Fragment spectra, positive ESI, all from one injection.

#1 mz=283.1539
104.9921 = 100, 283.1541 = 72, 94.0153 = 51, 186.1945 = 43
Best ion formula, uncertain: C15H23O5+. This ion alone may not settle the call. Much of the strong signal is not assigned to this ion. The spectrum may be mixed. It comes off at 1752 s. CE 30.

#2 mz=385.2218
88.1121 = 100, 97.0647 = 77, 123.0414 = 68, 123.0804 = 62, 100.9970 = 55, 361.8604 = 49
Best ion formula, uncertain: C20H33O7+. This ion alone may not settle the call. Much of the strong signal is not assigned to this ion. The spectrum may be mixed. It comes off at 1753 s. CE 30.

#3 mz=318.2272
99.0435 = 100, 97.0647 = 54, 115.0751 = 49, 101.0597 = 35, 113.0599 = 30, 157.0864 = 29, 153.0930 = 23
Best ion formula, uncertain: C16H32NO5+. The spectrum may be mixed. It comes off at 1752 s. CE 30.
Peak assignments: 157.0864 C8H13O3+ | 115.0751 C6H11O2+ | 113.0599 C6H9O2+ | 101.0597 C5H9O2+ | 99.0435 C5H7O2+ | 97.0647 C6H9O+

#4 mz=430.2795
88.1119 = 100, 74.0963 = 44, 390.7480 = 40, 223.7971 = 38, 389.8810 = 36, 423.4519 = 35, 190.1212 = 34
Best ion formula, uncertain: C22H40NO7+. A better scan would help confirm this. The spectrum may be mixed. It comes off at 1753 s. CE 30.

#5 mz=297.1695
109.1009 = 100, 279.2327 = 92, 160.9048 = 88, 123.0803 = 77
Best ion formula, uncertain: C16H25O5+. A better scan would help confirm this. The spectrum may be mixed. It comes off at 1752 s. CE 30.

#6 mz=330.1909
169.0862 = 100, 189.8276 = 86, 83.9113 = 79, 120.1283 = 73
Best ion formula, uncertain: C16H28NO6+. Much of the strong signal is not assigned to this ion. The spectrum may be mixed. It comes off at 1754 s. CE 30.

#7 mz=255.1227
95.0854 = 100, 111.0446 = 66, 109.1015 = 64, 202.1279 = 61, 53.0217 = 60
Best ion formula, uncertain: C13H19O5+. A better scan would help confirm this. The spectrum may be mixed. It comes off at 1754 s. CE 30.
Candidates for C13H18O5 [M+H]+, with the chance of each: CC(=O)C(CC(=O)O)C1=C(O)CC(C)(C)CC1=O, p=21% | Phomalone, CCCC(=O)c1c(OC)cc(O)c(CCO)c1O, p=5% | 3-(4,4-dimethyl-2,6-dioxocyclohexyl)-4-oxopentanoic acid, CC(=O)C(CC(=O)O)C1C(=O)CC(C)(C)CC1=O, p=3% | other, p=71%
Peak assignments: 111.0446 C6H7O2+ | 109.1015 C8H13+ | 95.0854 C7H11+

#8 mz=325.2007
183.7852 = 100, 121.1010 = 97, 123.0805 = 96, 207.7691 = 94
Composition C18H29O5+; not identified further. A better scan would help confirm this. The spectrum may be mixed. It comes off at 1754 s. CE 30.

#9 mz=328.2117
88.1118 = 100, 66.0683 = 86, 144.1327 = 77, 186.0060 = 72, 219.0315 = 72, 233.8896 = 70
Best ion formula, uncertain: C17H30NO5+. Much of the strong signal is not assigned to this ion. The spectrum may be mixed. It comes off at 1752 s. CE 30.

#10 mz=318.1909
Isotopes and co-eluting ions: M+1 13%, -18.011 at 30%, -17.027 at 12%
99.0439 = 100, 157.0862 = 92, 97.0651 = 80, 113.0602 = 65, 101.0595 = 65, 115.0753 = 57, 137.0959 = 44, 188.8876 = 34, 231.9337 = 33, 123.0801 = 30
Ion C15H28NO6+, likely [M+NH4]+ of C15H24O6; structure open. It comes off at 1753 s. CE 30.
Peak assignments: 157.0862 C8H13O3+ | 137.0959 C9H13O+ | 123.0801 C8H11O+ | 115.0753 C6H11O2+ | 113.0602 C6H9O2+ | 101.0595 C5H9O2+ | 99.0439 C5H7O2+ | 97.0651 C6H9O+

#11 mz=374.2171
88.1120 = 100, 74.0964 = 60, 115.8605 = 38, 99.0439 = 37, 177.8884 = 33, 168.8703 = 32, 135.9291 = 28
Best ion formula, uncertain: C18H32NO7+. A better scan would help confirm this. The spectrum may be mixed. It comes off at 1753 s. CE 30.
Peak assignments: 99.0439 C5H7O2+ | 88.1120 C5H14N+ | 74.0964 C4H12N+

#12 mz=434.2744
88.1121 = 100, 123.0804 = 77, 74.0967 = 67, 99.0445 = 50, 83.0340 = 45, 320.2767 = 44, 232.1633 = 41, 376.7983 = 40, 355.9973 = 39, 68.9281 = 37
Best ion formula, uncertain: C21H40NO8+. A better scan would help confirm this. The spectrum may be mixed. It comes off at 1753 s. CE 30.
Peak assignments: 123.0804 C8H11O+ | 99.0445 C5H7O2+ | 88.1121 C5H14N+ | 74.0967 C4H12N+

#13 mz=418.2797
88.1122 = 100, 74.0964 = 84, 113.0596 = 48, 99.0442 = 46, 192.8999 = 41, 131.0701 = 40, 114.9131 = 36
Best ion formula, uncertain: C21H40NO7+. The spectrum may be mixed. It comes off at 1753 s. CE 30.
Peak assignments: 131.0701 C6H11O3+ | 113.0596 C6H9O2+ | 99.0442 C5H7O2+ | 88.1122 C5H14N+ | 74.0964 C4H12N+

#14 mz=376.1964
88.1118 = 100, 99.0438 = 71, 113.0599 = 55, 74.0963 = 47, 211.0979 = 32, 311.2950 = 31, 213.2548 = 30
Best ion formula, uncertain: C17H30NO8+. A better scan would help confirm this. The spectrum may be mixed. It comes off at 1752 s. CE 30.
Peak assignments: 211.0979 C14H13NO+• | 113.0599 C6H9O2+ | 99.0438 C5H7O2+

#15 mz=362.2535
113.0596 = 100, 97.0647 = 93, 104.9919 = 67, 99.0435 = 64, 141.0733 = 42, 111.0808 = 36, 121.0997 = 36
Best ion formula, uncertain: C18H36NO6+. The spectrum may be mixed. It comes off at 1752 s. CE 30.
Peak assignments: 113.0596 C6H9O2+ | 111.0808 C7H11O+ | 99.0435 C5H7O2+ | 97.0647 C6H9O+

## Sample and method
Organism: Caenorhabditis elegans
MS platform: Thermo Orbitrap ID-X Tribrid
Run details: method: positive mode lipidomics, C18; genotype: wild type; medium: NGM plates with OP50, 51 mM NaCl; time: day 1 adult; material: whole worms (day 1 adults); sample source: C.Elegans tissue
Data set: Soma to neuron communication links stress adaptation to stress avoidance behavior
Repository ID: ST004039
